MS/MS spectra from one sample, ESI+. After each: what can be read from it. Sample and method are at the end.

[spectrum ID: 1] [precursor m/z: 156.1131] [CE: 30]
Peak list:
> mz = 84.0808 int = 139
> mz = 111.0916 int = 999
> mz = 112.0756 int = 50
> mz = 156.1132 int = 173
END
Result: Mass differences fit CH3NO to 111.0916. Likely formula C7H13N3O ([M+H]+, ion C7H14N3O+). It comes off at 8.9 min.

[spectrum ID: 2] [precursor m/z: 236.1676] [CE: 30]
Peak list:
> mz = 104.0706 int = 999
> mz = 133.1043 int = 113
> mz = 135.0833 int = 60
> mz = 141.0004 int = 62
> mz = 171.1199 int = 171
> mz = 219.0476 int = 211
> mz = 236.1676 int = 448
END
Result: Candidate ion formulas, none certain: C11H26NO2S+ (score 0.55, explains 61%). Under C11H26NO2S+: fragments: 171.1199 C10H19S+, 133.1043 C7H17S+, 104.0706 C4H10NO2+. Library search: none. It comes off at 8.9 min.

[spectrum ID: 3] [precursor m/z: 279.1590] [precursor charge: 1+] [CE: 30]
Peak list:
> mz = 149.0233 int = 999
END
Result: [M+H]+ of C16H22O4; a weak lead is Dibutyl phthalate, CCCCOC(=O)c1ccccc1C(=O)OCCCC or something close to it. It comes off at 8.9 min.
Possible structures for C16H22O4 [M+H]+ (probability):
0.44 Dibutyl phthalate, CCCCOC(=O)c1ccccc1C(=O)OCCCC
0.05 Diisobutyl phthalate, CC(C)COC(=O)c1ccccc1C(=O)OCC(C)C
0.05 Octyl hydrogen phthalate, CCCCCCCCOC(=O)c1ccccc1C(=O)O
0.46 not listed

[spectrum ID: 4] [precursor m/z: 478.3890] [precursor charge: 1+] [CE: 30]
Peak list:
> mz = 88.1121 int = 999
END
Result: Tentative composition C29H52NO4+. It comes off at 8.9 min.

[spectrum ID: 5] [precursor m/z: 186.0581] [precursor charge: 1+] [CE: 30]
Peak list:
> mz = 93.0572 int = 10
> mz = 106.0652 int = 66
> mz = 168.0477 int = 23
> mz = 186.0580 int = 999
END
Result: Mass differences fit H2O to 168.0477. Tentative composition C8H12NO2S+. The call may need more than this one scan. It comes off at 8.9 min.

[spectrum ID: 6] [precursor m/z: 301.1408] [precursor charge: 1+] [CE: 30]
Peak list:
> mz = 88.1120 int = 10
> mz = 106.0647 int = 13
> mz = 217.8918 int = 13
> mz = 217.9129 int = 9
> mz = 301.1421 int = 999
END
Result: Composition C16H22NaO4+; not identified further. This scan alone may not settle the call. It comes off at 8.9 min.

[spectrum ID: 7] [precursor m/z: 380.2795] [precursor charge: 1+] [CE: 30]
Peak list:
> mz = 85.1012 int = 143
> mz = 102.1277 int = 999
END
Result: Fragments: 102.1277 C6H16N+, 85.1012 C6H13+. Tentative composition C22H38NO4+. It comes off at 8.9 min.

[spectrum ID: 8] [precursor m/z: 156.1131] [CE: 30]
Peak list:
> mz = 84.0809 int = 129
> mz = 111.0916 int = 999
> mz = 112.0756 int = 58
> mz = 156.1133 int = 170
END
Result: Mass differences fit CH3NO to 111.0916. Likely formula C7H13N3O ([M+H]+, ion C7H14N3O+). Likely class: Carboxylic acids and derivatives. It comes off at 8.9 min.

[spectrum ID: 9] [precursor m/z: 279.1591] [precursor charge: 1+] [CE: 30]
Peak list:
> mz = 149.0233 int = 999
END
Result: Likely formula C16H22O4 ([M+H]+, ion C16H23O4+). Likely class: Benzene and substituted derivatives. It comes off at 8.9 min.
Possible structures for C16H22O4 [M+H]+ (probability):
0.44 Dibutyl phthalate, CCCCOC(=O)c1ccccc1C(=O)OCCCC
0.05 Octyl hydrogen phthalate, CCCCCCCCOC(=O)c1ccccc1C(=O)O
0.04 Diisobutyl phthalate, CC(C)COC(=O)c1ccccc1C(=O)OCC(C)C
0.47 not listed

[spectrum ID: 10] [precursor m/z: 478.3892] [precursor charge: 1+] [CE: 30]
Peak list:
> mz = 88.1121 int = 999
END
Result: Tentative composition C29H52NO4+. It comes off at 8.9 min.

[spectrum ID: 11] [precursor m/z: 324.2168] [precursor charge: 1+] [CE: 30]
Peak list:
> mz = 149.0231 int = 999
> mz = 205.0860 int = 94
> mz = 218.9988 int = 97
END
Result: [M+NH4]+ of C18H26O4; a weak lead is 2-O-(3-methylbutyl) 1-O-pentyl benzene-1,2-dicarboxylate, CCCCCOC(=O)c1ccccc1C(=O)OCCC(C)C or something close to it. Likely class: Benzene and substituted derivatives. It comes off at 8.9 min.

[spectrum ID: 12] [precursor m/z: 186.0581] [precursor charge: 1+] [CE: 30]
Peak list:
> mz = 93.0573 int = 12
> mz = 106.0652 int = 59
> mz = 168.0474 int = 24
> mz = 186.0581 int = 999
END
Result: Mass differences fit H2O to 168.0474. Tentative composition C8H12NO2S+. The call may need more than this one scan. It comes off at 8.9 min.

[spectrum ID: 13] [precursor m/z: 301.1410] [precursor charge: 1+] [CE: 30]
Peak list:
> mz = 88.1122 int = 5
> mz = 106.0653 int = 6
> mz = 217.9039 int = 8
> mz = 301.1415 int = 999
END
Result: Composition C16H22NaO4+; not identified further. This scan alone may not settle the call. It comes off at 8.9 min.

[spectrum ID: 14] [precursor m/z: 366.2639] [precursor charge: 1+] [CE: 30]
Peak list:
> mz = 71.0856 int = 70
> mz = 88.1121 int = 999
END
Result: Tentative composition C21H36NO4+. It comes off at 9.0 min.

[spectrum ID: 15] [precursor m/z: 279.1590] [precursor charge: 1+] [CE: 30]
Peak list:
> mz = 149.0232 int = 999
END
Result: [M+H]+ of C16H22O4; a weak lead is Dibutyl phthalate, CCCCOC(=O)c1ccccc1C(=O)OCCCC or something close to it. Likely class: Benzene and substituted derivatives. It comes off at 9.0 min.
Possible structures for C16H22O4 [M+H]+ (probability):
0.44 Dibutyl phthalate, CCCCOC(=O)c1ccccc1C(=O)OCCCC
0.06 Diisobutyl phthalate, CC(C)COC(=O)c1ccccc1C(=O)OCC(C)C
0.05 Octyl hydrogen phthalate, CCCCCCCCOC(=O)c1ccccc1C(=O)O
0.45 not listed

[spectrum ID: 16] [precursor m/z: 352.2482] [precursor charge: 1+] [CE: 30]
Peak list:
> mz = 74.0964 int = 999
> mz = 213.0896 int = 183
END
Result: Tentative composition C20H34NO4+. It comes off at 9.0 min.

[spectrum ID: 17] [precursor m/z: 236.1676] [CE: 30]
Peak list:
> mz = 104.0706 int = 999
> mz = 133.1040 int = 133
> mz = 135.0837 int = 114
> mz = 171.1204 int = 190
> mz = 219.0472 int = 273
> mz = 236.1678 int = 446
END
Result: Small ions: 104.0706 C4H10NO2+. Candidate ion formulas, none certain: C11H26NO2S+ (score 0.48, explains 58%). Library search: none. It comes off at 9.0 min.

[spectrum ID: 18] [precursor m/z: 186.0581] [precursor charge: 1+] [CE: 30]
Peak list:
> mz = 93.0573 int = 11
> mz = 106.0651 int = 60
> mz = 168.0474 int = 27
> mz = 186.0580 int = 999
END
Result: Mass differences fit H2O to 168.0474. Tentative composition C8H12NO2S+. The call may need more than this one scan. It comes off at 9.0 min.

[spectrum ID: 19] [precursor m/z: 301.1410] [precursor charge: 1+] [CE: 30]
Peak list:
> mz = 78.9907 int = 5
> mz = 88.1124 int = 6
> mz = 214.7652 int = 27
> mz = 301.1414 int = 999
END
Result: Composition C16H22NaO4+; not identified further. This scan alone may not settle the call. It comes off at 9.0 min.

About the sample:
Organism or sample type: Homo sapiens
Mass spectrometer: Thermo Q Exactive HF hybrid Orbitrap
Sample: genotype: HADHA mutant; mass range: lowmz; material: iPSC-derived cardiomyocytes; method: reversed phase C18, positive mode; treatment: fatty acid supplementation; time: 6 days
Study: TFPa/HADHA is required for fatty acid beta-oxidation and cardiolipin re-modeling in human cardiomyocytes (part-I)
